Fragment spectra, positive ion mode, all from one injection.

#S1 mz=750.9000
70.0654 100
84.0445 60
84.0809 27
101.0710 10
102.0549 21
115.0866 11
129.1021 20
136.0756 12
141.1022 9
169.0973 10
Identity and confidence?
Low-mass fragments fit 169.0973 C8H13N2O2+, 141.1022 C7H13N2O+, 136.0756 C8H10NO+, 129.1021 C6H13N2O+, 115.0866 C5H11N2O+, 102.0549 C4H8NO2+, 101.0710 C4H9N2O+, 84.0809 C5H10N+, 84.0445 C4H6NO+, 70.0654 C4H8N+. Often a marker: 84.0809 (lysine or pipecolate immonium), 84.0445 (glutamate or glutamine fragment), 70.0654 (proline immonium); isomers are possible. tR 2.6 min.

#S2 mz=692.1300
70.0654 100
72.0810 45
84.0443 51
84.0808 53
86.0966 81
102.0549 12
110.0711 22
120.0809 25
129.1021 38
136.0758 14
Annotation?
Low-mass fragments fit 136.0758 C8H10NO+, 129.1021 C6H13N2O+, 120.0809 C8H10N+, 110.0711 C5H8N3+, 102.0549 C4H8NO2+, 86.0966 C5H12N+, 84.0808 C5H10N+, 84.0443 C4H6NO+, 72.0810 C4H10N+, 70.0654 C4H8N+. Often a marker: 120.0809 (phenylalanine immonium), 110.0711 (histidine immonium), 86.0966 (leucine or isoleucine immonium); isomers are possible. tR 3.9 min.

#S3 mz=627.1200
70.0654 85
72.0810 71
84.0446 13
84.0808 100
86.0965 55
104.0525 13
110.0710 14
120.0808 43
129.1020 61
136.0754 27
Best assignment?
Low-mass fragments fit 136.0754 C8H10NO+, 129.1020 C6H13N2O+, 120.0808 C8H10N+, 110.0710 C5H8N3+, 86.0965 C5H12N+, 84.0808 C5H10N+, 84.0446 C4H6NO+, 72.0810 C4H10N+, 70.0654 C4H8N+. Often a marker: 136.0754 (tyrosine immonium), 120.0808 (phenylalanine immonium), 86.0965 (leucine or isoleucine immonium); isomers are possible. tR 4.4 min.

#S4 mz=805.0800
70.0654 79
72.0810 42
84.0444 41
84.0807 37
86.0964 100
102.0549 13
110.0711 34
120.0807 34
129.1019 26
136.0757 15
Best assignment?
Low-mass fragments fit 136.0757 C8H10NO+, 129.1019 C6H13N2O+, 120.0807 C8H10N+, 110.0711 C5H8N3+, 102.0549 C4H8NO2+, 86.0964 C5H12N+, 84.0807 C5H10N+, 84.0444 C4H6NO+, 72.0810 C4H10N+, 70.0654 C4H8N+. Often a marker: 120.0807 (phenylalanine immonium), 110.0711 (histidine immonium), 86.0964 (leucine or isoleucine immonium); isomers are possible. tR 4.8 min.

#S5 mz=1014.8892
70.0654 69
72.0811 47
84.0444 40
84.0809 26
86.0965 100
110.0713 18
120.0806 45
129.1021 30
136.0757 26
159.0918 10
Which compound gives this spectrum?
Low-mass fragments fit 159.0918 C10H11N2+, 136.0757 C8H10NO+, 129.1021 C6H13N2O+, 120.0806 C8H10N+, 110.0713 C5H8N3+, 86.0965 C5H12N+, 84.0809 C5H10N+, 84.0444 C4H6NO+, 72.0811 C4H10N+, 70.0654 C4H8N+. Often a marker: 136.0757 (tyrosine immonium), 120.0806 (phenylalanine immonium), 110.0713 (histidine immonium); isomers are possible. tR 5.0 min.

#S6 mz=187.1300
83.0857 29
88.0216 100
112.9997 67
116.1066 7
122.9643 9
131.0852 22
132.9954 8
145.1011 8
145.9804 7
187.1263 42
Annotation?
Low-mass fragments fit 116.1066 C6H14NO+. tR 7.8 min.

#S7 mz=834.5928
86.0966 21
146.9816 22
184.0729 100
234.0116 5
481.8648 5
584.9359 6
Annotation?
A weak lead: PC 40:7, C48H82NO8P, [M+H]+. The selected precursor is its M+2 isotope peak. tR 8.8 min.

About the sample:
Organism: Mus musculus
Instrument: Q Exactive
Preparation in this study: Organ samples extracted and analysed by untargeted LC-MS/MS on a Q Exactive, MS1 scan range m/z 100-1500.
Sex: female
Title: ABX 3D Mouse Plates 22-28
Repository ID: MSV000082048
